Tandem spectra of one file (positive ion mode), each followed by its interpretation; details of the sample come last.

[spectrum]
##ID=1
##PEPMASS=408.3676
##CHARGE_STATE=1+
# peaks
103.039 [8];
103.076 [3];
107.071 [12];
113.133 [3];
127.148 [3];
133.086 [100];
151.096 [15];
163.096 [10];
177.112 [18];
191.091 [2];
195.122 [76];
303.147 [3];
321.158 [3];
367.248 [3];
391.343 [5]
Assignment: By mass alone: 133.086 C6H13O3+, 107.071 C4H11O3+, 103.039 C4H7O3+. No formula scored well. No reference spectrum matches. Retention time: 378 s.

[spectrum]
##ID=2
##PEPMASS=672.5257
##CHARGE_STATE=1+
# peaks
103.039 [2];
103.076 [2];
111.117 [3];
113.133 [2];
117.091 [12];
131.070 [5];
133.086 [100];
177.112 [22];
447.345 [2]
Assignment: By mass alone: 133.086 C6H13O3+, 131.070 C6H11O3+, 117.091 C6H13O2+. No formula scored well. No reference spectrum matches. Retention time: 378 s.

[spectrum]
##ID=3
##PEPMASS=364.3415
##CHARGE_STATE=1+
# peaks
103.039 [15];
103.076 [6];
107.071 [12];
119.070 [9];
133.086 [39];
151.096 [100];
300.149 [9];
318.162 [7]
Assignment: By mass alone: 133.086 C6H13O3+, 119.070 C5H11O3+, 107.071 C4H11O3+, 103.076 C5H11O2+, 103.039 C4H7O3+. No formula scored well. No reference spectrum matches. Retention time: 379 s.

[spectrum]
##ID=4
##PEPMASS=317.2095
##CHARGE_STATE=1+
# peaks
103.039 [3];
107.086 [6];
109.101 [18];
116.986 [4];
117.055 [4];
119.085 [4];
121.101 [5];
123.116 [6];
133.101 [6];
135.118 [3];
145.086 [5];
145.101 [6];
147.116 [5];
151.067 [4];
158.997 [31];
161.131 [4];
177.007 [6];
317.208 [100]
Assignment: By mass alone: 147.116 C11H15+, 145.101 C11H13+, 145.086 C7H13O3+, 133.101 C10H13+, 123.116 C9H15+, 119.085 C9H11+, 117.055 C5H9O3+, 109.101 C8H13+, 107.086 C8H11+, 103.039 C4H7O3+. No formula scored well. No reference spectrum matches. Retention time: 379 s.

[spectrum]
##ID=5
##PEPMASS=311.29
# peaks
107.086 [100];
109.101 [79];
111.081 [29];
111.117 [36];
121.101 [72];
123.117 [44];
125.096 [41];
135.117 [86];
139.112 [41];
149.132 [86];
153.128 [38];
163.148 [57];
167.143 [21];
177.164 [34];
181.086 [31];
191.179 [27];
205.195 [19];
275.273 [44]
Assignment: By mass alone: 111.117 C8H15+, 111.081 C7H11O+, 109.101 C8H13+, 107.086 C8H11+. No formula scored well. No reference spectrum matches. Retention time: 380 s.

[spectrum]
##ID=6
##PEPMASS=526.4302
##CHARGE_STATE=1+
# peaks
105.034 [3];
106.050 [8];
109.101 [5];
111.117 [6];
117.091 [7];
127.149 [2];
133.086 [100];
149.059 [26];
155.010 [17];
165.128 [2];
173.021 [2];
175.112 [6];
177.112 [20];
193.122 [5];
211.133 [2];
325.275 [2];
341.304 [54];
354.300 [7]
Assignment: By mass alone: 133.086 C6H13O3+, 117.091 C6H13O2+, 111.117 C8H15+, 109.101 C8H13+, 106.050 C3H8NO3+. No formula scored well. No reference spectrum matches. Retention time: 381 s.

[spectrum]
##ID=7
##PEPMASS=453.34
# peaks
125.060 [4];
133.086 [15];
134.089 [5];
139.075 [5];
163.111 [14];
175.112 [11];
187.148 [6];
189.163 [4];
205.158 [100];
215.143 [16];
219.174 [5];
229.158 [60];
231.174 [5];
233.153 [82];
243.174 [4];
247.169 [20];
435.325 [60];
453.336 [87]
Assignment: By mass alone: 163.111 C11H15O+, 133.086 C6H13O3+. No formula scored well. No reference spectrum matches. Retention time: 381 s.

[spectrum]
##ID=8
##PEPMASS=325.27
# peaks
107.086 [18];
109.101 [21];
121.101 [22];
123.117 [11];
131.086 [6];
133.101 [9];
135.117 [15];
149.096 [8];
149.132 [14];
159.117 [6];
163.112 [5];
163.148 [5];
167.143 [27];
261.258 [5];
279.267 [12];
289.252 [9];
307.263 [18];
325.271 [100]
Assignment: By mass alone: 123.117 C9H15+, 109.101 C8H13+, 107.086 C8H11+. No formula scored well. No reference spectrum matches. Retention time: 381 s.

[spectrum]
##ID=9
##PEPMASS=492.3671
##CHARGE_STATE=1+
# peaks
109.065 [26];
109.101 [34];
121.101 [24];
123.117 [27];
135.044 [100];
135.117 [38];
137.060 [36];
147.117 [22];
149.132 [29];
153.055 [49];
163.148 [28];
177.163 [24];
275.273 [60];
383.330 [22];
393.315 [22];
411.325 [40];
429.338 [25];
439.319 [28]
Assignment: By mass alone: 163.148 C12H19+, 153.055 C8H9O3+, 149.132 C11H17+, 147.117 C11H15+, 135.117 C10H15+, 123.117 C9H15+, 109.101 C8H13+, 109.065 C7H9O+. No formula scored well. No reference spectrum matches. Retention time: 382 s.

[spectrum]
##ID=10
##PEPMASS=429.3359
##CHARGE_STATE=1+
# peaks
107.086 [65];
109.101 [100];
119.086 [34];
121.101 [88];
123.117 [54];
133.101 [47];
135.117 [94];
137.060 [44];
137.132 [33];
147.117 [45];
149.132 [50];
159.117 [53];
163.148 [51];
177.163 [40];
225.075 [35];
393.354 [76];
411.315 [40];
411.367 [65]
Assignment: By mass alone: 163.148 C12H19+, 159.117 C12H15+, 149.132 C11H17+, 147.117 C11H15+, 137.132 C10H17+, 135.117 C10H15+, 133.101 C10H13+, 123.117 C9H15+, 119.086 C9H11+, 109.101 C8H13+, 107.086 C8H11+. No formula scored well. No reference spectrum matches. Retention time: 382 s.

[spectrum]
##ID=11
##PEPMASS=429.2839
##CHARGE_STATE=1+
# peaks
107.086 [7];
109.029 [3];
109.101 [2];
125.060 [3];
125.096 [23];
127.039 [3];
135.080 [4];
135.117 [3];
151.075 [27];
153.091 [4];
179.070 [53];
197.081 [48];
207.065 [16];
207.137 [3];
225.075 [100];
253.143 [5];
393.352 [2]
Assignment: By mass alone: 125.096 C8H13O+, 107.086 C8H11+. No formula scored well. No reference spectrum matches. Retention time: 384 s.

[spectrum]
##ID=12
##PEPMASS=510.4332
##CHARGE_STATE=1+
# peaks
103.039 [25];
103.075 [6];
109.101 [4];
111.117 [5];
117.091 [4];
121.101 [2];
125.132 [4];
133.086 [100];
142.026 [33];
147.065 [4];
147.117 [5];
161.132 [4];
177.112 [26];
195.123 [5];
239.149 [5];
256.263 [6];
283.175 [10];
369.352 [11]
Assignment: By mass alone: 147.117 C11H15+, 133.086 C6H13O3+, 111.117 C8H15+, 103.075 C5H11O2+, 103.039 C4H7O3+. No formula scored well. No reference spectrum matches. Retention time: 384 s.

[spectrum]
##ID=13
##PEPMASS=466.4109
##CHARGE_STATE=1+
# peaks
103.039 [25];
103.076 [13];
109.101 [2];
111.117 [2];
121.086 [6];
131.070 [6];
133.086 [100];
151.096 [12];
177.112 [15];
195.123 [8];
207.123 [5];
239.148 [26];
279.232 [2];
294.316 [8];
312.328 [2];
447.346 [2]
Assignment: By mass alone: 133.086 C6H13O3+, 131.070 C6H11O3+, 103.076 C5H11O2+, 103.039 C4H7O3+. No formula scored well. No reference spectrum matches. Retention time: 385 s.

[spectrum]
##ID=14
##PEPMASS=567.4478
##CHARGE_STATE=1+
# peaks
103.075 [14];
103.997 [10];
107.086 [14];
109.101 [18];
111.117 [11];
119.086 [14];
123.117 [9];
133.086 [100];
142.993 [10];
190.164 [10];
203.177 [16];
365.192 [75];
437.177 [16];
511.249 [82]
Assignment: By mass alone: 133.086 C6H13O3+, 123.117 C9H15+, 119.086 C9H11+, 111.117 C8H15+, 109.101 C8H13+, 107.086 C8H11+, 103.075 C5H11O2+. No formula scored well. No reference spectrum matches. Retention time: 386 s.

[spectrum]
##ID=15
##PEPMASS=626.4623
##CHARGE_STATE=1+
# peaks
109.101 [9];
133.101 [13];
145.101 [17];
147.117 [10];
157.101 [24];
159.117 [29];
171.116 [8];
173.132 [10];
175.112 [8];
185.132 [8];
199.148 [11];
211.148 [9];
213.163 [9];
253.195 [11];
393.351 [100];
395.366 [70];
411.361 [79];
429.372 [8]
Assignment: By mass alone: 173.132 C13H17+, 171.116 C13H15+, 159.117 C12H15+, 157.101 C12H13+, 147.117 C11H15+, 145.101 C11H13+, 133.101 C10H13+, 109.101 C8H13+. No formula scored well. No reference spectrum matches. Retention time: 387 s.

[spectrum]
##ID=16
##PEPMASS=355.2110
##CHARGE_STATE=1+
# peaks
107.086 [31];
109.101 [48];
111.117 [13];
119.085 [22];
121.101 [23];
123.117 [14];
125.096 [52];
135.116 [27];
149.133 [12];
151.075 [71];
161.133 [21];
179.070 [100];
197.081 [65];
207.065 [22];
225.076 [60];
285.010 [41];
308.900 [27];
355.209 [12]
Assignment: By mass alone: 161.133 C12H17+, 149.133 C11H17+, 135.116 C10H15+, 125.096 C8H13O+, 123.117 C9H15+, 119.085 C9H11+, 111.117 C8H15+, 109.101 C8H13+, 107.086 C8H11+. No formula scored well. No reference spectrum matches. Retention time: 388 s.

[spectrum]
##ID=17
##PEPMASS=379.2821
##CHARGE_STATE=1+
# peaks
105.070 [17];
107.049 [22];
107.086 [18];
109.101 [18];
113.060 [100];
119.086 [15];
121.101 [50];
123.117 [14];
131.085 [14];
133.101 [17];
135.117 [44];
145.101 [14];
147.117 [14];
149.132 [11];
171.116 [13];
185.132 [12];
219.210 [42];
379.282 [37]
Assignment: By mass alone: 171.116 C13H15+, 149.132 C11H17+, 147.117 C11H15+, 145.101 C11H13+, 135.117 C10H15+, 133.101 C10H13+, 131.085 C10H11+, 123.117 C9H15+, 119.086 C9H11+, 113.060 C6H9O2+, 109.101 C8H13+, 107.086 C8H11+, 107.049 C7H7O+, 105.070 C8H9+. No formula scored well. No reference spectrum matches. Retention time: 388 s.

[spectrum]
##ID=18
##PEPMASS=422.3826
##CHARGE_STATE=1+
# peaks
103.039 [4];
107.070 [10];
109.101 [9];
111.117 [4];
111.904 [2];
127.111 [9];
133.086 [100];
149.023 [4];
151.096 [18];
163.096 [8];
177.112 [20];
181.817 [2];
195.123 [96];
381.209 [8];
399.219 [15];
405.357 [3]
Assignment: By mass alone: 133.086 C6H13O3+, 127.111 C8H15O+, 109.101 C8H13+, 107.070 C4H11O3+. No formula scored well. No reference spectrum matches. Retention time: 388 s.

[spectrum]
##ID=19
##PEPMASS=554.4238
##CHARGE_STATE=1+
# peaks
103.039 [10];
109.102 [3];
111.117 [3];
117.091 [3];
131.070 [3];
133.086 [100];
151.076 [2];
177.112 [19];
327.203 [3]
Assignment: By mass alone: 133.086 C6H13O3+, 103.039 C4H7O3+. No formula scored well. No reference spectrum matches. Retention time: 389 s.

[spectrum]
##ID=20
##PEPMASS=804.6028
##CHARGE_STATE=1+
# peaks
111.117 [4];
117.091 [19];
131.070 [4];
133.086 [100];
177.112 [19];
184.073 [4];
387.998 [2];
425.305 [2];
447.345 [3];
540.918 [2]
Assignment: By mass alone: 133.086 C6H13O3+, 117.091 C6H13O2+. No formula scored well. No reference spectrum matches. Retention time: 389 s.

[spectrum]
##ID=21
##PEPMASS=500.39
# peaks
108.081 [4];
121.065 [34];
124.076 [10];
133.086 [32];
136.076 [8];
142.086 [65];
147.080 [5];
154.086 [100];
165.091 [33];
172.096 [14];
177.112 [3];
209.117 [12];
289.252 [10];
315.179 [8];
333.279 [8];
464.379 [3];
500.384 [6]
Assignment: By mass alone: 154.086 C8H12NO2+, 142.086 C7H12NO2+, 136.076 C8H10NO+, 133.086 C6H13O3+, 124.076 C7H10NO+, 121.065 C8H9O+. No formula scored well. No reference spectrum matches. Retention time: 391 s.

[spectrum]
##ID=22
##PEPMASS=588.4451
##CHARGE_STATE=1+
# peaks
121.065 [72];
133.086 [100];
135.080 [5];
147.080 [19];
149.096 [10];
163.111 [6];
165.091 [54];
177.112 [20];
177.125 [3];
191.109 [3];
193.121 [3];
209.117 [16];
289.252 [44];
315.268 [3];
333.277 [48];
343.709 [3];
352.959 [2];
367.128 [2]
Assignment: By mass alone: 163.111 C11H15O+, 149.096 C10H13O+, 133.086 C6H13O3+, 121.065 C8H9O+. No formula scored well. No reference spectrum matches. Retention time: 392 s.

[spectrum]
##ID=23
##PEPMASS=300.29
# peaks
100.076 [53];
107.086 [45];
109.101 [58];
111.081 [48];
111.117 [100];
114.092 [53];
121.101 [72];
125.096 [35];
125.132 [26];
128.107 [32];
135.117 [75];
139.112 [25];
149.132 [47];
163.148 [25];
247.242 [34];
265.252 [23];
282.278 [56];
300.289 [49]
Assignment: By mass alone: 128.107 C7H14NO+, 125.132 C9H17+, 114.092 C6H12NO+, 111.117 C8H15+, 100.076 C5H10NO+. No formula scored well. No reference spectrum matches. Retention time: 392 s.

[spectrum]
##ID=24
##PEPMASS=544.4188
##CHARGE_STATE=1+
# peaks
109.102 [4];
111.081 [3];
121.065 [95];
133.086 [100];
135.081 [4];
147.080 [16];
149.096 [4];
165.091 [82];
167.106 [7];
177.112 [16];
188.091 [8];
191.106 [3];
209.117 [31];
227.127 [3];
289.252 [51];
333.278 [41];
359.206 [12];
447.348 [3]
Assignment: By mass alone: 133.086 C6H13O3+, 121.065 C8H9O+. No formula scored well. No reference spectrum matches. Retention time: 394 s.

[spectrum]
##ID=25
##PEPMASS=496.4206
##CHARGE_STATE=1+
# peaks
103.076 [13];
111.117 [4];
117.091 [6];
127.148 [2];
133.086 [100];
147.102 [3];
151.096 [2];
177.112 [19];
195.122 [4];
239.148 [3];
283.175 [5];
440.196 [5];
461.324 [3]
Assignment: By mass alone: 133.086 C6H13O3+, 117.091 C6H13O2+, 103.076 C5H11O2+. No formula scored well. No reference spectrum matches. Retention time: 395 s.

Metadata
The study covers: Homo sapiens, Felis catus
MS platform: qExactive
This injection: extract: 70% methanol swab extract; method: C18 reversed phase, positive mode, QExactive, data-dependent MS/MS
Dataset: Fermentation Festival Samples GNPS
Keywords: Fermentation
